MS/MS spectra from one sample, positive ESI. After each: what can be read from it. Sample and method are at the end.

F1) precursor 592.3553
strong (>30%): 143.118 [C7H15N2O+] 186.124 [C8H16N3O2+] 231.134 [C10H19N2O4+]
medium (5-30%): 98.096 [C6H12N+] 99.044 [C5H7O2+] 115.075 [C6H11O2+] 126.091 [C7H12NO+] 141.091 [C8H13O2+] 159.101 [C8H15O3+] 187.144 [C9H19N2O2+] 205.154 [C9H21N2O3+] 213.123 [C10H17N2O3+] 248.161 [C10H22N3O4+] 311.207 319.222 [C15H31N2O5+] 469.301 487.313 [C23H43N4O7+ loss of C3H7NO3] 531.339 [C25H47N4O8+ loss of CH3NO2]
weak (<5%): 83.086 [C6H11+] 97.065 [C6H9O+] 100.112 [C6H14N+] 549.347 [C25H49N4O9+ loss of HNCO]
Assignment: Tentative composition C26H50N5O10+. Confidence 0.59. Elutes at 227 s.

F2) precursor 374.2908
strong (>30%): 125.096 [C8H13O+] 196.943 211.169 [C13H23O2+ loss of C7H17NO3] 214.953 293.211 [C18H29O3+ loss of C2H11NO2] 311.223 [C18H31O4+ loss of C2H9NO]
medium (5-30%): 79.054 [C6H7+] 81.070 [C6H9+] 83.049 [C5H7O+] 93.070 [C7H9+] 95.086 [C7H11+] 97.065 [C6H9O+] 99.044 [C5H7O2+] 105.070 [C8H9+] 107.085 [C8H11+] 109.065 [C7H9O+] 109.101 [C8H13+] 115.075 [C6H11O2+] 119.086 [C9H11+] 123.080 [C8H11O+] 127.112 [C8H15O+] 128.071 [C6H10NO2+] 137.096 [C9H13O+] 147.117 [C11H15+] 149.096 [C10H13O+] 153.091 [C9H13O2+] 155.107 [C9H15O2+] 169.122 [C10H17O2+] 175.148 [C13H19+ loss of C7H21NO5] 189.127 [C13H17O+ loss of C7H23NO4] 193.159 [C13H21O+ loss of C7H19NO4] 215.956 257.189 [C18H25O+ loss of C2H15NO4] 275.200 [C18H27O2+ loss of C2H13NO3] 303.197 328.082
Assignment: Tentative composition C20H40NO5+. The call may need more than this one scan. Confidence 0.57. Elutes at 229 s.

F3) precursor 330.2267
strong (>30%): 130.123
medium (5-30%): 95.085 [C7H11+] 128.143 295.226
weak (<5%): 113.096 [C7H13O+]
Assignment: Tentative composition C17H32NO5+. This ion alone may not settle the call. Confidence 0.54. Elutes at 231 s.

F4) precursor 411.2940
strong (>30%): 81.070 [C6H9+] 85.065 [C5H9O+] 99.080 [C6H11O+] 125.096 [C8H13O+]
medium (5-30%): 79.054 [C6H7+] 83.049 [C5H7O+] 83.086 [C6H11+] 87.044 [C4H7O2+] 93.070 [C7H9+] 95.049 [C6H7O+] 95.085 [C7H11+] 97.065 [C6H9O+] 99.044 [C5H7O2+] 101.060 [C5H9O2+] 103.075 [C5H11O2+] 107.085 [C8H11+] 109.065 [C7H9O+] 109.101 [C8H13+] 113.060 [C6H9O2+] 115.075 [C6H11O2+] 117.091 [C6H13O2+] 119.085 [C9H11+] 121.101 [C9H13+] 123.080 [C8H11O+] 127.112 [C8H15O+] 131.085 [C10H11+] 137.096 [C9H13O+] 141.091 [C8H13O2+] 143.106 [C8H15O2+] 149.096 [C10H13O+] 151.112 [C10H15O+] 155.106 [C9H15O2+] 157.122 [C9H17O2+] 163.112 [C11H15O+] 215.164 [C12H23O3+ loss of C8H20O5] 411.289
Assignment: Tentative composition C20H43O8+. This scan alone may not settle the call. Confidence 0.56. Elutes at 231 s.

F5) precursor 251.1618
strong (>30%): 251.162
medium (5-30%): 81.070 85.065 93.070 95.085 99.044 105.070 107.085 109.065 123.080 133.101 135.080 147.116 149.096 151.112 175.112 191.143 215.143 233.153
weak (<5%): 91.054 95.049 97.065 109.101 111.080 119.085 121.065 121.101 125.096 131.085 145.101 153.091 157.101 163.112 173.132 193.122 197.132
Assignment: Fragments with one fitting formula: 109.101 C8H13+, 97.065 C6H9O+, 95.085 C7H11+, 85.065 C5H9O+, 81.070 C6H9+. Elutes at 232 s.

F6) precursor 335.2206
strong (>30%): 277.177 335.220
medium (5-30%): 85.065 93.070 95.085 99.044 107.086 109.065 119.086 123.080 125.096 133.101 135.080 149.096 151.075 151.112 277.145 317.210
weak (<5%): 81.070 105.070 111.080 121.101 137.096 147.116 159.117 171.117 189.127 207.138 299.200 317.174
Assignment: Composition C20H31O4+; not identified further. This scan alone may not settle the call. Elutes at 233 s.

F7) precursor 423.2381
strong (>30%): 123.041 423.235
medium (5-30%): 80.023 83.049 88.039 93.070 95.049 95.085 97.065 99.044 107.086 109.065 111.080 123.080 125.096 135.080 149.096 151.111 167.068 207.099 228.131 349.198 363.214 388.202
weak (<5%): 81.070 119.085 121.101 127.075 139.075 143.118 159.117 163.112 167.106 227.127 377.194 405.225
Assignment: Precursor loses H2O + NH3 to 388.202. Fragments with one fitting formula: 163.112 C11H15O+, 159.117 C12H15+, 143.118 C7H15N2O+, 121.101 C9H13+, 119.085 C9H11+, 111.080 C7H11O+, 109.065 C7H9O+, 107.086 C8H11+, 99.044 C5H7O2+, 97.065 C6H9O+, 95.085 C7H11+, 93.070 C7H9+, 88.039 C3H6NO2+, 83.049 C5H7O+, 81.070 C6H9+. Elutes at 234 s.

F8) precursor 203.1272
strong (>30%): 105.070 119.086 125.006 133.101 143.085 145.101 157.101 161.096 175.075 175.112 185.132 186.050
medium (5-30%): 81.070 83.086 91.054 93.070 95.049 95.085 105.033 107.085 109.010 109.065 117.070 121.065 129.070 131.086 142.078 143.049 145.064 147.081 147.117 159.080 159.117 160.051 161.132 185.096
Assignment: Tentative composition C10H19O4+. This scan alone may not settle the call. Elutes at 235 s.

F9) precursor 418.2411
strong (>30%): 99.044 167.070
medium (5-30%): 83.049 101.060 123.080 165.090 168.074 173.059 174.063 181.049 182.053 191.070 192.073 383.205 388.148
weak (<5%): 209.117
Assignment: Precursor loses H2O + NH3 to 383.205. Fragments with one fitting formula: 101.060 C5H9O2+, 99.044 C5H7O2+, 83.049 C5H7O+. Elutes at 235 s.

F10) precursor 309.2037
strong (>30%): 99.044 [C5H7O2+] 105.070 [C8H9+] 107.049 [C7H7O+] 123.080 [C8H11O+ loss of C10H18O3] 133.065 [C9H9O+ loss of C9H20O3] 137.060 [C8H9O2+ loss of C10H20O2] 147.044 [C9H7O2+ loss of C9H22O2] 161.060 [C10H9O2+ loss of C8H20O2] 162.067 [C10H10O2+•] 163.112 [C11H15O+ loss of C7H14O3] 205.122 [C13H17O2+ loss of C5H12O2] 235.075 267.101 291.194 [C18H27O3+ loss of H2O] 309.205 [precursor]
medium (5-30%): 81.070 [C6H9+] 83.049 [C5H7O+] 91.054 [C7H7+] 93.070 [C7H9+] 107.086 [C8H11+] 109.065 [C7H9O+] 119.086 [C9H11+ loss of C9H18O4] 125.096 [C8H13O+ loss of C10H16O3] 131.049 [C9H7O+ loss of C9H22O3] 131.086 [C10H11+ loss of C8H18O4] 135.080 [C9H11O+ loss of C9H18O3] 145.101 [C11H13+ loss of C7H16O4] 147.080 [C10H11O+ loss of C8H18O3] 157.065 [C11H9O+ loss of C7H20O3] 163.075 [C10H11O2+ loss of C8H18O2] 185.096 207.080 229.086 249.127 255.101 277.122
Assignment: Tentative composition C18H29O4+. Confidence 0.79. Elutes at 235 s.

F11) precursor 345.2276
strong (>30%): 107.085 [C8H11+] 131.049 [C9H7O+] 137.059 [C8H9O2+] 159.117 [C12H15+ loss of C6H18O6] 191.070 285.111 295.096 313.107
medium (5-30%): 81.070 [C6H9+] 93.070 [C7H9+] 95.049 [C6H7O+] 95.085 [C7H11+] 99.044 [C5H7O2+] 105.070 [C8H9+] 109.065 [C7H9O+] 109.101 [C8H13+] 111.081 [C7H11O+] 115.075 [C6H11O2+] 119.086 [C9H11+] 121.065 [C8H9O+] 121.101 [C9H13+] 123.080 [C8H11O+] 131.086 [C10H11+] 133.101 [C10H13+] 135.080 [C9H11O+] 145.101 [C11H13+] 147.117 [C11H15+ loss of C7H18O6] 149.096 [C10H13O+ loss of C8H20O5] 157.101 [C12H13+ loss of C6H20O6] 163.111 [C11H15O+ loss of C7H18O5] 201.164 [C15H21+ loss of C3H12O6] 225.091 253.086 267.101 314.116 327.232
Assignment: Tentative composition C18H33O6+. This scan alone may not settle the call. Confidence 0.86. Elutes at 236 s.

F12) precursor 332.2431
strong (>30%): 109.101 [C8H13+] 123.081 [C8H11O+] 151.111 [C10H15O+ loss of C7H19NO4] 175.112 [C12H15O+ loss of C5H19NO4] 182.069 233.154 [C15H21O2+ loss of C2H13NO3] 251.164 [C15H23O3+ loss of C2H11NO2] 272.100
medium (5-30%): 81.070 [C6H9+] 83.048 [C5H7O+] 85.065 [C5H9O+] 93.070 [C7H9+] 95.086 [C7H11+] 97.065 [C6H9O+] 99.044 [C5H7O2+] 105.070 [C8H9+] 109.065 [C7H9O+] 111.081 [C7H11O+] 122.060 125.060 [C7H9O2+] 125.096 [C8H13O+] 133.101 [C10H13+ loss of C7H21NO5] 135.080 [C9H11O+ loss of C8H23NO4] 143.070 [C7H11O3+ loss of C10H23NO2] 169.123 [C10H17O2+ loss of C7H17NO3] 173.118 [C9H17O3+ loss of C8H17NO2] 173.132 [C13H17+ loss of C4H17NO5] 184.084 210.064 211.122 212.079 213.087 215.143 [C15H19O+ loss of C2H15NO4] 240.074 244.105 286.181
Assignment: Ion C17H34NO5+, likely [M+NH4]+ of C17H30O5; structure open. Confidence 0.78. Elutes at 238 s.

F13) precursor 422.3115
strong (>30%): 109.101 [C8H13+] 173.117 [C9H17O3+] 229.143 [C12H21O4+ loss of C9H23NO3] 269.175
medium (5-30%): 79.055 [C6H7+] 81.070 [C6H9+] 83.086 [C6H11+] 91.054 [C7H7+] 93.070 [C7H9+] 95.049 [C6H7O+] 95.086 [C7H11+] 97.065 [C6H9O+] 97.101 [C7H13+] 99.044 [C5H7O2+] 99.081 [C6H11O+] 105.070 [C8H9+] 107.086 [C8H11+] 111.081 [C7H11O+] 119.086 [C9H11+] 121.101 [C9H13+] 123.081 [C8H11O+] 125.097 [C8H13O+] 133.101 [C10H13+] 135.117 [C10H15+] 137.096 [C9H13O+] 149.096 [C10H13O+] 149.133 [C11H17+] 155.108 159.117 [C12H15+] 177.129 277.216 [C18H29O2+ loss of C3H15NO5] 306.141 351.257 364.221 369.264 [C21H37O5+ loss of 2 H2O + NH3] 404.251
Assignment: Probably MG 18:1;O3, C21H40O7, as [M+NH4]+. Confidence 0.71. Elutes at 238 s.

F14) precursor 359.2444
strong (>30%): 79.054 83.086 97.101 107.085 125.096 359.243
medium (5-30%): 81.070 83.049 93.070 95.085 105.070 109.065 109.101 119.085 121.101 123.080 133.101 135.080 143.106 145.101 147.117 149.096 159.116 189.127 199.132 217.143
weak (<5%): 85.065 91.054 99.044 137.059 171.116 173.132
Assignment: Fragments with one fitting formula: 159.116 C12H15+, 149.096 C10H13O+, 147.117 C11H15+, 145.101 C11H13+, 135.080 C9H11O+, 133.101 C10H13+, 121.101 C9H13+, 119.085 C9H11+, 109.101 C8H13+, 109.065 C7H9O+, 107.085 C8H11+, 105.070 C8H9+, 97.101 C7H13+, 95.085 C7H11+, 93.070 C7H9+, 83.086 C6H11+, 83.049 C5H7O+, 81.070 C6H9+, 79.054 C6H7+. Formula candidates: C19H35O6+, score 0.37. Elutes at 239 s.

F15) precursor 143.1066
strong (>30%): 79.018 85.065 [C5H9O+ loss of C3H6O] 88.023 97.101 [C7H13+ loss of CH2O2] 107.085 [C8H11+ loss of 2 H2O] 125.096 [C8H13O+ loss of H2O]
medium (5-30%): 79.054 [C6H7+ loss of C2H8O2] 81.070 [C6H9+ loss of C2H6O2] 83.049 [C5H7O+ loss of C3H8O] 83.086 [C6H11+ loss of C2H4O2] 97.065 [C6H9O+ loss of C2H6O] 120.023 128.062 143.106 [precursor]
weak (<5%): 97.008 114.115
Assignment: Ion C8H15O2+, likely [M+H]+ of C8H14O2; structure open. Confidence 0.90. Elutes at 240 s.
Chance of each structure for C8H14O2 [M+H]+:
octane-2,7-dione, CC(=O)CCCCC(C)=O: 8%
3-methylheptane-2,6-dione, CC(=O)CCC(C)C(C)=O: 4%
2-methyl-6-oxoheptanal, CC(=O)CCCC(C)C=O: 3%
none of these: 85%

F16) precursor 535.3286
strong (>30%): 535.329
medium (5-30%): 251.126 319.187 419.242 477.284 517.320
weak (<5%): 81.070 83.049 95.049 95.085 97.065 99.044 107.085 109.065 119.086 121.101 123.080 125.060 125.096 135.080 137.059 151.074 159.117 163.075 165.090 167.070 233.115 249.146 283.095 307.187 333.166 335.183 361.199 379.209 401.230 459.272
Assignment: Precursor loses H2O to 517.320. Fragments with one fitting formula: 159.117 C12H15+, 125.060 C7H9O2+, 123.080 C8H11O+, 121.101 C9H13+, 119.086 C9H11+, 109.065 C7H9O+, 107.085 C8H11+, 99.044 C5H7O2+, 95.085 C7H11+, 95.049 C6H7O+, 81.070 C6H9+. Formula candidates: C31H43N4O4+, score 0.18. Elutes at 240 s.

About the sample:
Organism listed for the study: Homo sapiens
Mass spectrometer: Q Exactive
Material: surface swab
Extract: ethanol
Setting: house
Data set: Homechem LCMS data
Accession: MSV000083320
